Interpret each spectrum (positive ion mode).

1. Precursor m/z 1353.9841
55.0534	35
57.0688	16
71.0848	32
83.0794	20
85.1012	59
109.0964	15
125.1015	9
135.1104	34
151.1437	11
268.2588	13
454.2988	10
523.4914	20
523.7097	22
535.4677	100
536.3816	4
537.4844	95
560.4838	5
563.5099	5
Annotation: Fragments with one fitting formula: 85.1012 C6H13+, 71.0848 C5H11+, 57.0688 C4H9+, 55.0534 C4H7+. Elutes at 1757 s.

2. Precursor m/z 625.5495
70.0666	64	C4H8N+
71.0457	7
115.0852	100	C5H11N2O+
116.0704	6	C5H10NO2+
131.0925	3
133.0966	15	C5H13N2O2+
151.1441	6
268.2634	2
310.2594	3
351.3023	3
352.2840	24	C21H38NO3+
369.3186	8
383.3254	9	C22H43N2O3+
463.5084	5
Annotation: C37H73N2O5+; most likely C37H72N2O5 as [M+H]+. No structure assigned. Class: Carboxylic acids and derivatives. Elutes at 1759 s.
Ranked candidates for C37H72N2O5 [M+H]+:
- CCCCCCCCCCCCCCCC(=O)OC(CCCCCCCCCCCCC)CC(=O)NC(CCCN)C(=O)O, p=16%
- CCCCCCCCCCCCCCCC(=O)OC(CCCCCCCC)CCCCCCC(=O)NC(CCCN)C(=O)O, p=12%
- not listed, p=72%

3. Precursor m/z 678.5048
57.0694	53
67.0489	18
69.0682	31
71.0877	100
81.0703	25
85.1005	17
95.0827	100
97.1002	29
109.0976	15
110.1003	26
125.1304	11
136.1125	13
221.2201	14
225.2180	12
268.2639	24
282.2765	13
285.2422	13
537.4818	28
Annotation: Ion formula C36H73NO8P+; adduct and structure open. Some main peaks are unassigned, so the spectrum may be mixed. Elutes at 1760 s.

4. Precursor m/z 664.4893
57.0338	34	C3H5O+
57.0701	98	C4H9+
62.0600	25	C2H8NO+
71.0853	100	C5H11+
81.0694	36	C6H9+
83.0855	71	C6H11+
85.1029	25	C6H13+
95.0865	57	C7H11+
97.0977	57
109.1022	63	C8H13+
111.1125	30
125.1213	23
137.1334	19	C10H17+
155.0140	14
207.2009	31
313.2689	16
523.4630	76
523.7730	11
Annotation: Likely the lipid PE 30:0 (C35H70NO8P, [M+H]+). Elutes at 1760 s.

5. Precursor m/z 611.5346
55.0540	5	C4H7+
70.0626	7
73.0403	2
99.1134	14
115.0860	100	C5H11N2O+
116.0692	32	C5H10NO2+
120.0708	4
123.1157	12	C9H15+
149.1270	6	C6H17N2O2+
158.0763	15
305.2914	3
333.2791	12	C22H37O2+
352.2836	21	C21H38NO3+
Annotation: [M+H]+ of C36H70N2O5; probably NAOrn 15:0/16:0, CCCCCCCCCCCCCCC(=O)OC(CCCCCCCC)CCCCCCC(=O)NC(CCCN)C(=O)O or a near isomer. Class: Carboxylic acids and derivatives. Elutes at 1761 s.

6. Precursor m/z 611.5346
55.0527	13	C4H7+
69.0694	7	C5H9+
70.0659	51	C4H8N+
71.0489	21	C4H7O+
97.0835	16
98.0519	10
111.1188	6
115.0858	100	C5H11N2O+
116.0641	11
135.1158	23	C10H15+
207.0303	2
338.2654	7	C20H36NO3+
339.3145	9
340.2833	10	C20H38NO3+
351.2826	4
369.3015	5	C22H41O4+
Annotation: C36H71N2O5+; most likely C36H70N2O5 as [M+H]+. No structure assigned. Class: Carboxylic acids and derivatives. This scan alone may not settle the call. Elutes at 1762 s.
Ranked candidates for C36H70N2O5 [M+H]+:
- CCCCCCCCCCCCCCCC(=O)OC(CCCCCCC)CCCCCCC(=O)NC(CCCN)C(=O)O, p=8%
- CCCCCCCCCCCCCCCC(=O)OC(CCCCCCCCCCCC)CC(=O)NC(CCCN)C(=O)O (in silico), p=6%
- not listed, p=86%

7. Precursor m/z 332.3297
58.0644	33	C3H8N+
91.0530	100	C7H7+
240.2651	38
332.3272	67	precursor
Annotation: [M]+ of C23H42N; a weak lead is Benzyl-dimethyl-tetradecylammonium, CCCCCCCCCCCCCC[N+](C)(C)Cc1ccccc1 or something close to it. Class: Benzene and substituted derivatives. Elutes at 1762 s.
Ranked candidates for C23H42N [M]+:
- Benzyl-dimethyl-tetradecylammonium, CCCCCCCCCCCCCC[N+](C)(C)Cc1ccccc1, p=70%
- not listed, p=30%

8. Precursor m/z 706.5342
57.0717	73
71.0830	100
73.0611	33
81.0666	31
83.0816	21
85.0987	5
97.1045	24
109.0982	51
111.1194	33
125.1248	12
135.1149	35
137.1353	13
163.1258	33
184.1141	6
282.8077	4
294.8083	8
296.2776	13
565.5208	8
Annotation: Tentative composition C38H77NO8P+. Some main peaks are unassigned, so the spectrum may be mixed. Elutes at 1763 s.

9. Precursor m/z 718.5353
55.0531	100	C4H7+
57.0676	19
67.0535	41	C5H7+
69.0728	30
81.0699	57	C6H9+
83.0807	24
85.0997	70	C6H13+
93.0707	28	C7H9+
95.0858	10	C7H11+
109.1045	43
121.1024	11	C9H13+
135.1192	28
137.1273	41
163.1515	16
193.1926	15	C14H25+
265.2456	11
294.2799	15	C19H36NO+
577.5280	28	C34H74O4P+
Annotation: C39H77NO8P+; most likely C39H76NO8P as [M+H]+. No structure assigned. Class: Glycerophospholipids. Elutes at 1764 s.

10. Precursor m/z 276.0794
214.0609	22	C11H8N3O2+
218.9747	4
230.0488	9
244.0506	87	C12H10N3OS+
276.0776	100	precursor
Annotation: [M+H]+ of C13H13N3O2S; best candidate, uncertain: Collismycin A, COc1cc(-c2ccccn2)nc(C=NO)c1SC. Class: Pyridines and derivatives. This scan alone may not settle the call. Elutes at 1764 s.
Ranked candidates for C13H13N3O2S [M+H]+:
- Collismycin A, COc1cc(-c2ccccn2)nc(C=NO)c1SC, p=64%
- not listed, p=36%

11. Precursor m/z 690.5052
69.0724	12
71.0844	41	C5H11+
81.0686	50	C6H9+
83.0842	100	C6H11+
93.0711	17	C7H9+
95.0827	36
97.0976	12
107.0828	11
109.0994	21	C8H13+
113.0913	21
135.1165	13	C10H15+
137.1252	14
149.1340	28	C11H17+
163.1464	11	C12H19+
268.2634	12	C17H34NO+
282.2681	16
328.1011	24
549.4791	14
Annotation: C37H73NO8P+; most likely C37H72NO8P as [M+H]+. No structure assigned. Class: Glycerophospholipids. Elutes at 1766 s.

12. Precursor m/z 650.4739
57.0677	11
71.0846	48	C5H11+
77.0611	23	C3H9O2+
81.0671	46
84.0511	4
85.1000	62	C6H13+
97.1015	100	C7H13+
109.0980	24
109.9396	7
123.1098	37
137.1332	32	C10H17+
505.9225	10
509.4382	18
621.9244	9
Annotation: Tentative composition C34H69NO8P+. Class: Glycerophospholipids. Elutes at 1768 s.

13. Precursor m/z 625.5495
69.0694	10	C5H9+
70.0650	100	C4H8N+
83.0809	9
95.0807	10
96.0796	6	C6H10N+
97.0713	7
97.0963	9
98.0534	8
111.0768	7
112.0724	7
115.0860	97	C5H11N2O+
116.0698	26	C5H10NO2+
123.1109	11
141.0540	3
177.1654	13	C13H21+
333.3046	8
335.2992	3
352.2890	14
Annotation: C37H73N2O5+; most likely C37H72N2O5 as [M+H]+. No structure assigned. Class: Carboxylic acids and derivatives. Elutes at 1770 s.
Ranked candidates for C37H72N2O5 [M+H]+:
- Ornithine-containing lipid, CC(C)CCCCCCCCCCCC(=O)OC(CCCCCCCCCCCC(C)C)CC(=O)NC(CCCN)C(=O)O, p=13%
- 5-amino-2-(9-decanoyloxydocosanoylamino)pentanoic acid, CCCCCCCCCCCCCC(CCCCCCCC(=O)NC(CCCN)C(=O)O)OC(=O)CCCCCCCCC, p=3%
- CCCCCCCCCCCCCCCC(=O)OC(CCCCCCCC)CCCCCCC(=O)NC(CCCN)C(=O)O, p=3%
- not listed, p=81%

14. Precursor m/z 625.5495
57.0686	18	C4H9+
67.0522	6	C5H7+
69.0688	6	C5H9+
70.0643	51	C4H8N+
71.0525	3
77.0359	2
79.0526	16	C6H7+
83.0829	5
97.1018	7	C7H13+
108.0843	7
114.0481	6
115.0868	100	C5H11N2O+
115.8627	3
117.0567	5
141.0674	10	C6H9N2O2+
294.2862	3
309.2864	4
383.3413	3
Annotation: C37H73N2O5+; most likely C37H72N2O5 as [M+H]+. No structure assigned. Class: Carboxylic acids and derivatives. Elutes at 1773 s.
Ranked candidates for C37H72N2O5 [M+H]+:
- Ornithine-containing lipid, CC(C)CCCCCCCCCCCC(=O)OC(CCCCCCCCCCCC(C)C)CC(=O)NC(CCCN)C(=O)O, p=13%
- 5-amino-2-(9-decanoyloxydocosanoylamino)pentanoic acid, CCCCCCCCCCCCCC(CCCCCCCC(=O)NC(CCCN)C(=O)O)OC(=O)CCCCCCCCC, p=3%
- CCCCCCCCCCCCCCCC(=O)OC(CCCCCCCC)CCCCCCC(=O)NC(CCCN)C(=O)O, p=3%
- not listed, p=81%

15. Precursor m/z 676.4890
55.0550	56	C4H7+
67.0495	31
69.0698	100	C5H9+
71.0817	31
81.0677	12
87.0732	9
95.0860	40	C7H11+
97.1025	56	C7H13+
107.0841	37	C8H11+
109.0978	7
135.1147	42	C10H15+
141.1237	7
149.1280	5
237.2161	21
243.2236	10
280.2537	19
511.9687	7
535.4728	10	C34H63O4+
Annotation: Tentative composition C36H71NO8P+. Elutes at 1773 s.

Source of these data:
Source: Streptomyces sp.
MS platform: 6530A Q-TOF LC/MS
Preparation in this study: Bacterial extracts at 300 ng/uL, 2 uL injection, reverse phase C18 LC, positive electrospray ionization on an Agilent 6530A Q-TOF.
Study design: Extracts of environmental Streptomyces and Nocardia actinobacterial isolates from Mexico were profiled by LC-MS/MS for natural products discovery. The design is a survey of isolates without treatment groups.
Latitude and longitude as deposited: 26.59 N, 102.03 W
Title: Mexican Actinobacterial Isolates
MassIVE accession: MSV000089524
